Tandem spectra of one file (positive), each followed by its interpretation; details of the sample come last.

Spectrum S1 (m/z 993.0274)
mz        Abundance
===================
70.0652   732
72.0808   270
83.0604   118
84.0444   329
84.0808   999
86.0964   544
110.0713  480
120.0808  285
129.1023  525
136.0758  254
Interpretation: Small ions: 136.0758 C8H10NO+, 129.1023 C6H13N2O+, 120.0808 C8H10N+, 110.0713 C5H8N3+, 86.0964 C5H12N+, 84.0808 C5H10N+, 84.0444 C4H6NO+, 83.0604 C4H7N2+, 72.0808 C4H10N+, 70.0652 C4H8N+. RT = 366 s

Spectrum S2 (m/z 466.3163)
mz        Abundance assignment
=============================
76.0411   180
86.0983   229
107.0876  171
128.0199  198       CH6NO6+
209.1321  272       C16H17+
225.1611  199
319.2419  240       C24H31+
337.2527  483       C24H33O+
412.2847  999       C26H38NO3+ (3 H2O lost)
430.2950  222       C26H40NO4+ (2 H2O lost)
Interpretation: glycocholic acid, CC(CCC(=O)NCC(=O)O)C1CCC2C3C(O)CC4CC(O)CCC4(C)C3CC(O)C12C or a close isomer (C26H43NO6, [M+H]+). Class: Steroids and steroid derivatives. A better scan would help confirm this. RT = 156 s.
Candidates for C26H43NO6 [M+H]+, with the chance of each: glycocholic acid, CC(CCC(=O)NCC(=O)O)C1CCC2C3C(O)CC4CC(O)CCC4(C)C3CC(O)C12C (0.25); CC(CCC(=O)NCC(=O)O)C1CCC2C3(O)CCC4CC(O)CCC4(C)C3CC(O)C12C (0.08); glycohyocholic acid, CC(CCC(=O)NCC(=O)O)C1CCC2C3C(O)C(O)C4CC(O)CCC4(C)C3CCC12C (0.03); other (0.64)

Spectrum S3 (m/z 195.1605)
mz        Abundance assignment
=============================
70.0652   999       C4H8N+
83.0605   314       C4H7N2+
98.0600   374
110.0714  397       C5H8N3+ (C5H11N lost)
111.0917  435       C6H11N2+ (C4H8N2 lost)
125.0709  474
136.0868  410       C7H10N3+ (C3H9N lost)
137.1068  321       C8H13N2+ (C2H6N2 lost)
149.0820  372
195.1625  490       C10H19N4+ precursor
Interpretation: Ion formula probably C10H19N4+. A better scan would help confirm this. RT = 328 s

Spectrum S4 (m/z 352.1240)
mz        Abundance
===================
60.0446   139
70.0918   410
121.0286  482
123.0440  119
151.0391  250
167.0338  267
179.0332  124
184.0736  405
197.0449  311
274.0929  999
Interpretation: Small ions: 123.0440 C7H7O2+, 60.0446 C2H6NO+. RT = 276 s

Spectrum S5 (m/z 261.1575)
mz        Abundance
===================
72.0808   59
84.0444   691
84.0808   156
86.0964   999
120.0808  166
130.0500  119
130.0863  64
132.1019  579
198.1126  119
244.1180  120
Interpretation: Small ions: 132.1019 C6H14NO2+, 130.0863 C6H12NO2+, 130.0500 C5H8NO3+, 120.0808 C8H10N+, 86.0964 C5H12N+, 84.0808 C5H10N+, 84.0444 C4H6NO+, 72.0808 C4H10N+. RT = 104 s

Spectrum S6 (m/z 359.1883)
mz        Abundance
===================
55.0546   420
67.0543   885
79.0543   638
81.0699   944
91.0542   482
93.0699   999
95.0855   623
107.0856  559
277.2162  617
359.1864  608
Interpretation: Formula candidates: C21H28ClN2O+ (94% of fragment height). Small ions: 107.0856 C8H11+, 95.0855 C7H11+, 93.0699 C7H9+, 91.0542 C7H7+, 81.0699 C6H9+, 79.0543 C6H7+, 67.0543 C5H7+, 55.0546 C4H7+. RT = 168 s

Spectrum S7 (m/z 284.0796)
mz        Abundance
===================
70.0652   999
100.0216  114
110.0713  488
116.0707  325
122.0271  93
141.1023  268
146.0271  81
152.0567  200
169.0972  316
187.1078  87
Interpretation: Small ions: 169.0972 C8H13N2O2+, 141.1023 C7H13N2O+, 116.0707 C5H10NO2+, 110.0713 C5H8N3+, 70.0652 C4H8N+. RT = 32 s

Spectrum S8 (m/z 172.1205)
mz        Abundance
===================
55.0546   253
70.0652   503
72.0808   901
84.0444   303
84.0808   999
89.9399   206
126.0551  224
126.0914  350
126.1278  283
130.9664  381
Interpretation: Small ions: 126.1278 C8H16N+, 126.0914 C7H12NO+. RT = 83 s

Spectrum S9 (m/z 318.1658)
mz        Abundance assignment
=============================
70.0652   103       C4H8N+
72.0808   196       C4H10N+
84.0444   151       C4H6NO+
86.0964   999       C5H12N+
102.0550  101       C4H8NO2+
141.0659  110       C6H9N2O2+
159.0765  116       C6H11N2O3+
187.0715  145       C7H11N2O4+
201.1235  167       C9H17N2O3+
229.1183  161       C10H17N2O4+ (C3H7NO2 lost)
Interpretation: Tentatively Ile-Asp-Ala, CCC(C)C(N)C(=O)NC(CC(=O)O)C(=O)NC(C)C(=O)O or a related isomer (C13H23N3O6, [M+H]+). Class: Polypeptides. RT = 69 s.
Candidates for C13H23N3O6 [M+H]+, with the chance of each: Ile-Asp-Ala, CCC(C)C(N)C(=O)NC(CC(=O)O)C(=O)NC(C)C(=O)O (0.43); Leu-Asp-Ala, CC(C)CC(N)C(=O)NC(CC(=O)O)C(=O)NC(C)C(=O)O (0.09); other (0.48)

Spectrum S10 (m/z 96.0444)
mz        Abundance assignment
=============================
56.9651   50
68.0496   168       C4H6N+ (CO lost)
69.0449   9
75.0098   25
78.0339   23        C5H4N+ (H2O lost)
81.0574   17
84.0150   22
96.0444   999       C5H6NO+ precursor
Interpretation: Likely formula C5H5NO ([M+H]+, ion C5H6NO+). RT = 59 s.
Candidates for C5H5NO [M+H]+, with the chance of each: 3-hydroxypyridine, Oc1cccnc1 (0.30); 4-Pyridinol, O=c1cc[nH]cc1 (0.06); 1H-Pyrrole-2-carbaldehyde, O=Cc1ccc[nH]1 (0.05); other (0.59)

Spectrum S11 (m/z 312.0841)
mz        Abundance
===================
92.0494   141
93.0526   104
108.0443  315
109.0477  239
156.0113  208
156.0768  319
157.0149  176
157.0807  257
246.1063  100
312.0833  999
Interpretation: Tentatively Sulfadimethoxine, COc1cc(NS(=O)(=O)c2ccc(N)cc2)nc(OC)n1 (C12H14N4O4S, [M+H]+). Class: Benzene and substituted derivatives. The selected precursor is its M+1 isotope peak. RT = 149 s

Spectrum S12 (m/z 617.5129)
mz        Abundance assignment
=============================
55.0546   366       C4H7+
67.0544   819       C5H7+
69.0700   454       C5H9+
81.0699   857       C6H9+
83.0855   326       C6H11+
93.0699   527       C7H9+
95.0856   890       C7H11+
107.0854  318       C8H11+
109.1013  349       C8H13+
617.5131  999       C39H69O5+ precursor
Interpretation: Ion formula probably C39H69O5+. RT = 220 s

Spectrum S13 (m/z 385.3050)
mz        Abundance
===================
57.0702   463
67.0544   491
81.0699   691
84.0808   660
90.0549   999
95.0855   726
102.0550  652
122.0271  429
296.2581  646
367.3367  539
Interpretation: Formula candidates: C21H41N2O4+ (90% of fragment height). Small ions: 102.0550 C4H8NO2+, 95.0855 C7H11+, 90.0549 C3H8NO2+, 84.0808 C5H10N+, 81.0699 C6H9+, 67.0544 C5H7+, 57.0702 C4H9+. RT = 188 s

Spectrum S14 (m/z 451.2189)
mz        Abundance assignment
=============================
70.0652   334       C4H8N+
72.0808   171       C4H10N+
84.0444   74        C4H6NO+
84.0808   118       C5H10N+
86.0964   561       C5H12N+
110.0713  67        C5H8N3+
120.0808  999       C8H10N+
129.1023  82        C6H13N2O+
143.1180  151       C7H15N2O+
281.1133  190       C13H17N2O5+
Interpretation: Ion formula probably C21H31N4O7+. RT = 141 s

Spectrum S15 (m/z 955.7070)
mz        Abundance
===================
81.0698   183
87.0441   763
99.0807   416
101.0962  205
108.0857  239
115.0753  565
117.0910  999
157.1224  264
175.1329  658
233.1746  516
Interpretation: Small ions: 157.1224 C9H17O2+, 117.0910 C6H13O2+, 115.0753 C6H11O2+, 101.0962 C6H13O+, 99.0807 C6H11O+, 87.0441 C4H7O2+, 81.0698 C6H9+. RT = 255 s

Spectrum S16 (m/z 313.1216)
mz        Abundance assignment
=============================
56.0498   201       C3H6N+
70.0652   246       C4H8N+
72.0809   126       C4H10N+
84.0808   150       C5H10N+
86.0965   126       C5H12N+
91.0543   211       C7H7+
104.0529  251       C4H10NS+
110.0714  151
119.0492  140       C8H7O+
136.0758  999       C8H10NO+
Interpretation: [M+H]+ of C14H20N2O4S; probably Methionyl-tyrosine, CSCCC(N)C(=O)NC(Cc1ccc(O)cc1)C(=O)O or a near isomer. Class: Carboxylic acids and derivatives. RT = 82 s.
Candidates for C14H20N2O4S [M+H]+, with the chance of each: Methionyl-tyrosine, CSCCC(N)C(=O)NC(Cc1ccc(O)cc1)C(=O)O (0.76); other (0.24)

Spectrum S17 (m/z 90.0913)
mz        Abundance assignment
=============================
70.0652   70
72.0445   27
72.0809   999       C4H10N+ (H2O lost)
90.0914   482       C4H12NO+ precursor
Interpretation: Tentatively Dimethylethanolamine, CN(C)CCO or a related isomer (C4H11NO, [M+H]+). Class: Organonitrogen compounds. RT = 267 s.
Candidates for C4H11NO [M+H]+, with the chance of each: Dimethylethanolamine, CN(C)CCO (0.47); other (0.53)

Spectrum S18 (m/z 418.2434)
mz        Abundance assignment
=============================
69.0699   22
84.9596   24
86.0965   999       C5H12N+
113.0596  118       C6H9O2+
132.1020  856       C6H14NO2+
174.8999  23
248.9006  27
Interpretation: Ion formula probably C20H36NO8+. RT = 362 s

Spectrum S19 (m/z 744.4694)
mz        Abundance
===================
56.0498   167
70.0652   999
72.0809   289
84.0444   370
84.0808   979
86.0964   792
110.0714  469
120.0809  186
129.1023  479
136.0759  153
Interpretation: Small ions: 136.0759 C8H10NO+, 129.1023 C6H13N2O+, 120.0809 C8H10N+, 110.0714 C5H8N3+, 86.0964 C5H12N+, 84.0808 C5H10N+, 84.0444 C4H6NO+, 72.0809 C4H10N+, 70.0652 C4H8N+, 56.0498 C3H6N+. RT = 374 s

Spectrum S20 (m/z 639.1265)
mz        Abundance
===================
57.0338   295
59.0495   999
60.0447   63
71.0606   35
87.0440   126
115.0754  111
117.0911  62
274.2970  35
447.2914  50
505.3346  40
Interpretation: Small ions: 117.0911 C6H13O2+, 115.0754 C6H11O2+, 87.0440 C4H7O2+, 60.0447 C2H6NO+, 59.0495 C3H7O+, 57.0338 C3H5O+. RT = 254 s

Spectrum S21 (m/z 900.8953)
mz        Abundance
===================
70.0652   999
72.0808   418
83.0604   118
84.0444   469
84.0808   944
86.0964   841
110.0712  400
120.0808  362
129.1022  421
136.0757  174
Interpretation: Small ions: 136.0757 C8H10NO+, 129.1022 C6H13N2O+, 120.0808 C8H10N+, 110.0712 C5H8N3+, 86.0964 C5H12N+, 84.0808 C5H10N+, 84.0444 C4H6NO+, 83.0604 C4H7N2+, 72.0808 C4H10N+, 70.0652 C4H8N+. RT = 356 s

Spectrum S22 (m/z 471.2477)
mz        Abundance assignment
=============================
55.0546   40        C4H7+
67.0544   82        C5H7+
69.0701   40        C5H9+
81.0699   100       C6H9+
93.0699   29        C7H9+
95.0854   70        C7H11+
134.9818  200       CH5NaO4P+
337.2733  50        C21H37O3+
359.2549  29        C21H36NaO3+
471.2481  999       C22H41NaO7P+ precursor
Interpretation: Tentatively CCCCCC=CCC=CCCCCCCCC(=O)OCC(O)COP(=O)(O)OC or a related isomer (C22H41O7P, [M+Na]+). Class: Glycerophospholipids. RT = 224 s.
Candidates for C22H41O7P [M+Na]+, with the chance of each: CCCCCC=CCC=CCCCCCCCC(=O)OCC(O)COP(=O)(O)OC (0.57); CCCCCC=CCC=CCCCCCCCC(=O)OC(CO)COP(=O)(O)OC (in silico) (0.04); other (0.39)

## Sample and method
Organism or sample type: Mus musculus
Acquired on: Q Exactive
Preparation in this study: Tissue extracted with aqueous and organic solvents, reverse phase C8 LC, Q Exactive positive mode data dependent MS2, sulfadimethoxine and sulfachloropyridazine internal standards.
Sample metadata: health: Chagas disease; treatment: Trypanosoma cruzi infection; material: small intestine tissue; setting: jejunum; time: 89 days post infection; method: C8 reverse phase, positive mode, Q Exactive ddMS2; distance from anus: 35 cm
Study: Mice GIMap Small-Intestine Positive
